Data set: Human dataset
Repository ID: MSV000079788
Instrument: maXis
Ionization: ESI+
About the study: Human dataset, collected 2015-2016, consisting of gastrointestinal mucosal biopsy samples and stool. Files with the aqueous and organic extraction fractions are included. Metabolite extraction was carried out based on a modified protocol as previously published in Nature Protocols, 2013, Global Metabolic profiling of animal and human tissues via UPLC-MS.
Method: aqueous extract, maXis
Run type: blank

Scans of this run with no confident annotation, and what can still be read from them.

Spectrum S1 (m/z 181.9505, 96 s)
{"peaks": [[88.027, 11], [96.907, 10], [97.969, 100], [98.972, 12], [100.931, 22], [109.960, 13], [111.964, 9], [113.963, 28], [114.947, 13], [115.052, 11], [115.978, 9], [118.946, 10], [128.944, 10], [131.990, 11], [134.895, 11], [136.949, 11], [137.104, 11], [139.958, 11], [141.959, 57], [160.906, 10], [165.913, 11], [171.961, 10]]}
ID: Reads as inorganic or metal-containing ion. This scan alone may not settle the call.

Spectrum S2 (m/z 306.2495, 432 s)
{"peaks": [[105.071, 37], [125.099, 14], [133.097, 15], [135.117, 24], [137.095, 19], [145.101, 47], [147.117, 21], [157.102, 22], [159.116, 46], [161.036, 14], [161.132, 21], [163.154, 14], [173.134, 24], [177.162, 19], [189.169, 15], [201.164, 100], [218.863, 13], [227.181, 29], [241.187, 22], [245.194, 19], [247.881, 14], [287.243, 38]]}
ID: Formula: undetermined. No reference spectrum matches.

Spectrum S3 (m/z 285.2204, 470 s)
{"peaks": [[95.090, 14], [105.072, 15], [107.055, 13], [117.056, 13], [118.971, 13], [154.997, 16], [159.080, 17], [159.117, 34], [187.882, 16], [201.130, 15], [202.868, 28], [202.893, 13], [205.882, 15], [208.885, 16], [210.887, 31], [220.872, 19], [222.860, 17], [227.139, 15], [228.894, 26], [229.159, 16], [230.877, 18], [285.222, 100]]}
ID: Tentative composition C20H29O+. Some main peaks are unassigned, so the spectrum may be mixed.

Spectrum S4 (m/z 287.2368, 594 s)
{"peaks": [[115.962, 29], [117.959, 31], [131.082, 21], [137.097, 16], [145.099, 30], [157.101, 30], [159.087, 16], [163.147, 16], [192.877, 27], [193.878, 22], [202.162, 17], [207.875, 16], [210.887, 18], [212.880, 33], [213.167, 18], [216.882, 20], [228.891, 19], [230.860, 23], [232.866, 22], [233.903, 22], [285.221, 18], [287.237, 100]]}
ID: Tentative composition C20H31O+. Some main peaks are unassigned, so the spectrum may be mixed.

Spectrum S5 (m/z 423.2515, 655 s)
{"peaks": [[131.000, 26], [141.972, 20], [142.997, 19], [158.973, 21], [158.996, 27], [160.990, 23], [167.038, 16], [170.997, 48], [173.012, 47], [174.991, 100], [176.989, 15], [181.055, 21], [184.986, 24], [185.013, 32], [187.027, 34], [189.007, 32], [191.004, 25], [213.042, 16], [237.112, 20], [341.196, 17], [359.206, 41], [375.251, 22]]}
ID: Neutral losses: CH4S to 375.251. Formula: undetermined. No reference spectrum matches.

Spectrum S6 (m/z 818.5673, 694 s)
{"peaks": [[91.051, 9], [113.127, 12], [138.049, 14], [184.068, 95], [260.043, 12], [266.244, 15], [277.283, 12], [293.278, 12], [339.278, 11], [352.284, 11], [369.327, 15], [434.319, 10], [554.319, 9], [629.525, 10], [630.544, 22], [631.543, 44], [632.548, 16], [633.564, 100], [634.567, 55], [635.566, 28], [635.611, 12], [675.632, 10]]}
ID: Tentative composition C47H81NO8P+.

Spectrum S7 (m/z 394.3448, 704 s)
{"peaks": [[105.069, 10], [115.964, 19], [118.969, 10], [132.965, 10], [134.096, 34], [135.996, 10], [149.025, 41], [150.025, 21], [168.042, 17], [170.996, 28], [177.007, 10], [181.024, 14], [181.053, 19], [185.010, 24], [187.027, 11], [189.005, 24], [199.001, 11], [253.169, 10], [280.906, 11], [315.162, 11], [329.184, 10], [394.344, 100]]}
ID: Formula: undetermined. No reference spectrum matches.

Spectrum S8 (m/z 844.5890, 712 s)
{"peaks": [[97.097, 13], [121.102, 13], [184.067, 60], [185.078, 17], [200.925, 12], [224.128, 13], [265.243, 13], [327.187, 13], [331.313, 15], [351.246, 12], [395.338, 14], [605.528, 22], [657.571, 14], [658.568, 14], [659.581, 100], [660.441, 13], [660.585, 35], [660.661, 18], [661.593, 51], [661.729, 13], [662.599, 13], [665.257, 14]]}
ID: Formula: undetermined. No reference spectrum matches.
